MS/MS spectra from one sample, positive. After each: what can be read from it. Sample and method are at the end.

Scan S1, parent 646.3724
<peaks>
• 184.0722|45%
• 400.3420|25% C23H46NO4+
• 450.3583|100% C27H48NO4+
• 548.3637|3%
• 587.2804|3%
• 587.2994|4%
• 628.3612|3%
</peaks>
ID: Ion formula probably C32H57NO10P+. (p = 0.52). Eluted at 92 s.

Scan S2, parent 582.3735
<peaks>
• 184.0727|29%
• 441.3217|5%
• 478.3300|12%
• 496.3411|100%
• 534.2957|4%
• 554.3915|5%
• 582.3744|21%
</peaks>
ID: Formula candidates: C28H57NO9P+ (85% of fragment height). Eluted at 97 s.

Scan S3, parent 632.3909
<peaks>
• 184.0727|49%
• 441.3228|13% C25H45O6+
• 478.3329|13% C31H44NO3+
• 496.3401|100%
• 524.3445|5%
• 534.2989|5% C29H45NO6P+
• 554.3915|4%
• 573.2665|3%
• 582.3750|58% C28H57NO9P+
• 632.3884|65% C32H59NO9P+ (precursor)
</peaks>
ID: Probably PS 26:1, C32H60NO10P, as [M+H-H2O]+. (p = 0.71). Eluted at 97 s.

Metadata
Species: Rattus norvegicus
Study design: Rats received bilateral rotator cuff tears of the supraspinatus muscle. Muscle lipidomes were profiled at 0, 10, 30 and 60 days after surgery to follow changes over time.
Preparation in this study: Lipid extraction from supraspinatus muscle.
Health: rotator cuff tear
Setting: left shoulder
Time: 30 days after surgery
Material: supraspinatus muscle
Data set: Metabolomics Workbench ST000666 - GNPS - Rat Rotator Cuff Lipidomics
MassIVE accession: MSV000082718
